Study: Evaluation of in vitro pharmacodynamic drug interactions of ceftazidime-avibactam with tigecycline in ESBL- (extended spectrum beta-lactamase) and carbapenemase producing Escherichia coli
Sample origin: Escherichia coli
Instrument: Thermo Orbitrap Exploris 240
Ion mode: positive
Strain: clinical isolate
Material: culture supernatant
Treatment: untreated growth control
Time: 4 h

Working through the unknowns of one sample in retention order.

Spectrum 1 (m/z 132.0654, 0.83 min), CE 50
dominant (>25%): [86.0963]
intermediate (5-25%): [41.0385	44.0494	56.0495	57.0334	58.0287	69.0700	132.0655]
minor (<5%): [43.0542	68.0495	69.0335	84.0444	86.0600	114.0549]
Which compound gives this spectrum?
Ion formula C5H10NO3+; adduct and structure open. Some main peaks are unassigned, so the spectrum may be mixed. The spectrum may be mixed.

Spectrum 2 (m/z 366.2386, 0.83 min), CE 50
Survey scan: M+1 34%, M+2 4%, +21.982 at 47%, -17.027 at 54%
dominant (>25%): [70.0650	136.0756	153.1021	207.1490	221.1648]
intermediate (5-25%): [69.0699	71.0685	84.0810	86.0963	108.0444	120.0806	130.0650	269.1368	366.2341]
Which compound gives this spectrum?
Tentative composition C19H32N3O4+. This ion alone may not settle the call. Confidence 0.65.
Annotated peaks: 69.0699 C5H9+; 70.0650 C4H8N+; 84.0810 C5H10N+; 86.0963 C5H12N+; 108.0444 C6H6NO+; 120.0806 C8H10N+; 130.0650 C9H8N+; 136.0756 C8H10NO+; 153.1021 C8H13N2O+; 207.1490 C12H19N2O+; 221.1648 C13H21N2O+; 269.1368 C12H19N3O4+•; 366.2341 C19H32N3O4+ precursor

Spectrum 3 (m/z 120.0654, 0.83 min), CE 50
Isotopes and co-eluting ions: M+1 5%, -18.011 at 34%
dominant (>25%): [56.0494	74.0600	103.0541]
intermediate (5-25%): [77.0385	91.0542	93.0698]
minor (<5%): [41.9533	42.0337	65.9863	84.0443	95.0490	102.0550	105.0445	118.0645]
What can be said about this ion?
Ion formula C4H10NO3+; adduct and structure open.

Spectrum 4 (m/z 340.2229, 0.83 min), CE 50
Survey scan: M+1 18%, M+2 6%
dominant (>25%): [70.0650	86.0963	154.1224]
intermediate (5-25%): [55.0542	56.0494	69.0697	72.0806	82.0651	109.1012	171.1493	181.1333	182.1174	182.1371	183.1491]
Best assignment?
Likely formula C17H29N3O4 ([M+H]+, ion C17H30N3O4+). This scan alone may not settle the call. Confidence 0.90.
Annotated peaks: 55.0542 C4H7+; 56.0494 C3H6N+; 69.0697 C5H9+; 70.0650 C4H8N+; 72.0806 C4H10N+; 82.0651 C5H8N+; 86.0963 C5H12N+; 109.1012 C8H13+; 154.1224 C9H16NO+; 171.1493 C9H19N2O+; 181.1333 C10H17N2O+; 182.1174 C10H16NO2+; 183.1491 C10H19N2O+

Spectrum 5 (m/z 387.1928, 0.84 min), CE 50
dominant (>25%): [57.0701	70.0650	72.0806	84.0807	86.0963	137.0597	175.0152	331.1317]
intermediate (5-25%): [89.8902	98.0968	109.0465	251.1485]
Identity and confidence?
Fragments with one fitting formula: 137.0597 C8H9O2+, 98.0968 C6H12N+, 86.0963 C5H12N+, 84.0807 C5H10N+, 72.0806 C4H10N+, 70.0650 C4H8N+, 57.0701 C4H9+. Commonly read as 86.0963 (leucine or isoleucine immonium), 84.0807 (lysine or pipecolate immonium), 70.0650 (proline immonium), though other structures fit. The spectrum may be mixed.

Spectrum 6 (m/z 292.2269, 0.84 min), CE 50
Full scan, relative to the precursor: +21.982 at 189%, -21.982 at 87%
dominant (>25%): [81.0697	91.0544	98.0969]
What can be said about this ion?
Likely formula C18H29NO2 ([M+H]+, ion C18H30NO2+). Confidence 0.79.
Annotated peaks: 81.0697 C6H9+; 91.0544 C7H7+; 98.0969 C6H12N+
Ranked candidates for C18H29NO2 [M+H]+: 4-phenylmethoxy-6-piperidin-1-ylhexan-1-ol, OCCCC(CCN1CCCCC1)OCc1ccccc1 0.16; none of these 0.84

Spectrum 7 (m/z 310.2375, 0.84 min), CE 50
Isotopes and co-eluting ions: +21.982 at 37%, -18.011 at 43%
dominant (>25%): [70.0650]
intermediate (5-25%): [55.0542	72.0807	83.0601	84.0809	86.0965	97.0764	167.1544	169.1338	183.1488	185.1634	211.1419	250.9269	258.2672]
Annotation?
Tentative composition C18H32NO3+. Confidence 0.75.
Annotated peaks: 55.0542 C4H7+; 70.0650 C4H8N+; 72.0807 C4H10N+; 84.0809 C5H10N+; 86.0965 C5H12N+

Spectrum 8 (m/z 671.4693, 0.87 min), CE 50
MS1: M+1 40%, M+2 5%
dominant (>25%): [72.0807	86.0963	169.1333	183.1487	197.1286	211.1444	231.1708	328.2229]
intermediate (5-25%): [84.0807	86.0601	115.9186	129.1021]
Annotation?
Fragments with one fitting formula: 169.1333 C9H17N2O+, 129.1021 C6H13N2O+, 86.0963 C5H12N+, 86.0601 C4H8NO+, 84.0807 C5H10N+, 72.0807 C4H10N+. Commonly read as 86.0963 (leucine or isoleucine immonium), 84.0807 (lysine or pipecolate immonium), though other structures fit. Tentative formulas, best first: C33H63N6O8+ 0.41.

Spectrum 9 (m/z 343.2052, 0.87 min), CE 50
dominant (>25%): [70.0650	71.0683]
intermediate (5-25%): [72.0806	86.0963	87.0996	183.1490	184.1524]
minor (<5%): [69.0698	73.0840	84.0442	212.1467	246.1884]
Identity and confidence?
Likely formula C16H27N3O5 ([M+H]+, ion C16H28N3O5+). The selected precursor is its M+1 isotope peak. Confidence 0.91. The spectrum may be mixed.

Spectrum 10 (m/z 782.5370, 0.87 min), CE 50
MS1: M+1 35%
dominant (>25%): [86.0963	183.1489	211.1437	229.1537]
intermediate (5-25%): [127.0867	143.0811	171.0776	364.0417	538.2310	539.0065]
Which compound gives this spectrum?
Fragments with one fitting formula: 143.0811 C6H11N2O2+, 127.0867 C6H11N2O+, 86.0963 C5H12N+. Commonly read as 86.0963 (leucine or isoleucine immonium), though other structures fit.

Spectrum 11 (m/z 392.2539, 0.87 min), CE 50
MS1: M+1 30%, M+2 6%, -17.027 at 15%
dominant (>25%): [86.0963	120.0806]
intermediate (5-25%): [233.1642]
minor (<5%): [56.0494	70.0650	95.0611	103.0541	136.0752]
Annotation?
Tentatively Phe-Leu-Ile, CCC(C)C(NC(=O)C(CC(C)C)NC(=O)C(N)Cc1ccccc1)C(=O)O or a related isomer (C21H33N3O4, [M+H]+). Confidence 0.52.
Annotated peaks: 70.0650 C4H8N+; 86.0963 C5H12N+; 120.0806 C8H10N+; 233.1642 C14H21N2O+

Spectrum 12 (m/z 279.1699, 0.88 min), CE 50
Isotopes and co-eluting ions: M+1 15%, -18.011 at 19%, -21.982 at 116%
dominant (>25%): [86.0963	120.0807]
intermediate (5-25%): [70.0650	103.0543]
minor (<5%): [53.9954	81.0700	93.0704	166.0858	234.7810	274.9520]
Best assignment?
Tentatively H-Phe-Leu-OH, CC(C)CC(NC(=O)C(N)Cc1ccccc1)C(=O)O or a related isomer (C15H22N2O3, [M+H]+). Likely class: Carboxylic acids and derivatives. Confidence 0.54.
Annotated peaks: 70.0650 C4H8N+; 86.0963 C5H12N+; 103.0543 C8H7+; 120.0807 C8H10N+

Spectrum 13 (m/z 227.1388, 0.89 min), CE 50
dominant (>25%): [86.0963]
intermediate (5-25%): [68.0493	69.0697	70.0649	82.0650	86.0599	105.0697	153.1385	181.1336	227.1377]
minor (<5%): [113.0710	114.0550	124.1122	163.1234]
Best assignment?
Likely formula C11H18N2O3 ([M+H]+, ion C11H19N2O3+). Confidence 0.89. The spectrum may be mixed.
Annotated peaks: 68.0493 C4H6N+; 69.0697 C5H9+; 70.0649 C4H8N+; 82.0650 C5H8N+; 86.0599 C4H8NO+; 86.0963 C5H12N+; 105.0697 C8H9+; 153.1385 C9H17N2+ (C2H2O3 lost); 181.1336 C10H17N2O+ (CH2O2 lost); 227.1377 C11H19N2O3+ precursor
Ranked candidates for C11H18N2O3 [M+H]+: CC(C)CC1NC(=O)C2C(O)CCN2C1=O 0.06; CCC(C)C1NC(=O)C2C(O)CCN2C1=O 0.06; CC(C)CC1N=C(O)C2CCC(O)N2C1=O 0.05; Staphyloamide A, CCC(C)C1NC(=O)C2(O)CCCN2C1=O 0.04; none of these 0.79

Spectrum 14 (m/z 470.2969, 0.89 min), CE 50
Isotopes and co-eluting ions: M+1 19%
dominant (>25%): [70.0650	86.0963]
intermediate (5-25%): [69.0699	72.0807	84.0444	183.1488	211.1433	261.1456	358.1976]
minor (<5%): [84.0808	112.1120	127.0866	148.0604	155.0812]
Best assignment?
Tentative composition C22H40N5O6+. Confidence 0.53.
Annotated peaks: 69.0699 C5H9+; 70.0650 C4H8N+; 72.0807 C4H10N+; 84.0444 C4H6NO+; 84.0808 C5H10N+; 86.0963 C5H12N+; 112.1120 C7H14N+; 127.0866 C6H11N2O+; 148.0604 C5H10NO4+; 155.0812 C7H11N2O2+; 183.1488 C10H19N2O+; 211.1433 C11H19N2O2+; 358.1976 C16H28N3O6+

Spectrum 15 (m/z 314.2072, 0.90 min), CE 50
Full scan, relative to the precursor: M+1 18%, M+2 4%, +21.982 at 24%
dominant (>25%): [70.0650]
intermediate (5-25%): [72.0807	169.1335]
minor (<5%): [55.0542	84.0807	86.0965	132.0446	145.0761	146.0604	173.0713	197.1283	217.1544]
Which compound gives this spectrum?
Tentatively Pro-Val-Val, CC(C)C(NC(=O)C(NC(=O)C1CCCN1)C(C)C)C(=O)O or a related isomer (C15H27N3O4, [M+H]+). Confidence 0.66.
Annotated peaks: 70.0650 C4H8N+; 72.0807 C4H10N+; 169.1335 C9H17N2O+
Ranked candidates for C15H27N3O4 [M+H]+: Pro-Val-Val, CC(C)C(NC(=O)C(NC(=O)C1CCCN1)C(C)C)C(=O)O 0.66; none of these 0.34
